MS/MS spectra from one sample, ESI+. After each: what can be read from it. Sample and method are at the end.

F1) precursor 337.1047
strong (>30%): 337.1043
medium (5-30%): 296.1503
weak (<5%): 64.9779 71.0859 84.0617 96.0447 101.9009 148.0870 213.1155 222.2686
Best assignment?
Ion formula C18H18NaO5+; adduct and structure open. Another ion of the same compound would help confirm this. Retention time: 401 s.

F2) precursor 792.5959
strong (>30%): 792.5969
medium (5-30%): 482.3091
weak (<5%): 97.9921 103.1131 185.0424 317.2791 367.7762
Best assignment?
Likely formula C44H83NO9 ([M+Na]+, ion C44H83NNaO9+). Class: Sphingolipids. This scan alone may not settle the call. (p = 0.88). Retention time: 406 s.
Assigned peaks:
- 185.0424 C6H10NaO5+
- 792.5969 precursor

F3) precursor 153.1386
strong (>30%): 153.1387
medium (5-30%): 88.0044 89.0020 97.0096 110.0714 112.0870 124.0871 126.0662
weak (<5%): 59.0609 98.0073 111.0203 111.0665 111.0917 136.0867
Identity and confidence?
Tentative composition C9H17N2+. This scan alone may not settle the call. Retention time: 410 s.

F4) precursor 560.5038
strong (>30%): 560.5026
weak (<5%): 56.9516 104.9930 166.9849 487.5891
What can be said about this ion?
Ion formula C34H67NNaO3+; adduct and structure open. Another ion of the same compound would help confirm this. Retention time: 413 s.

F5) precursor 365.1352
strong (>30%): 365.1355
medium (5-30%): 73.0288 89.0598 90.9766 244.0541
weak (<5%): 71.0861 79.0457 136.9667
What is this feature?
Tentative composition C20H22NaO5+. Another ion of the same compound would help confirm this. Retention time: 414 s.

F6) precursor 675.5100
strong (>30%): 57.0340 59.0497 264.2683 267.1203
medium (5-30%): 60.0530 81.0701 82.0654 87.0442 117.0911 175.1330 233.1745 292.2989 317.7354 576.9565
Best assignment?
Fragments with one fitting formula: 87.0442 C4H7O2+, 82.0654 C5H8N+, 81.0701 C6H9+, 59.0497 C3H7O+, 57.0340 C3H5O+. Retention time: 415 s.

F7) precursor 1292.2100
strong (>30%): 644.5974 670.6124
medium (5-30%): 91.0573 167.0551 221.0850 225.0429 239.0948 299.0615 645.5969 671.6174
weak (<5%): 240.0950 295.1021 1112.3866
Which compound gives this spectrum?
Tentative composition C84H159N2O6+. Another ion of the same compound would help confirm this. Some main peaks are unassigned, so the spectrum may be mixed. Retention time: 417 s.

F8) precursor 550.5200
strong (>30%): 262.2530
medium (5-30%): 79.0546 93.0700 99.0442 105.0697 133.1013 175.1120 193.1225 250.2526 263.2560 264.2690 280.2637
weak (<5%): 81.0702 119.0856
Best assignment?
Tentatively the lipid Cer 35:2;O2 (C35H67NO3, [M+H]+). (p = 0.64). Retention time: 417 s.
Assigned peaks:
- 79.0546 C6H7+
- 81.0702 C6H9+
- 93.0700 C7H9+
- 99.0442 C5H7O2+
- 105.0697 C8H9+
- 119.0856 C9H11+
- 133.1013 C10H13+
- 175.1120 C12H15O+
- 193.1225 C12H17O2+
- 250.2526 C17H32N+
- 262.2530 C18H32N+
- 264.2690 C18H34N+
- 280.2637 C18H34NO+

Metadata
Organism: Homo sapiens
MS platform: Q Exactive
Sample: extract: ethanol-water (9:1); material: feces; method: C18 reverse phase, positive ESI, Q Exactive; time: day 3
Keywords: SEED, untargeted metabolomics, fecal
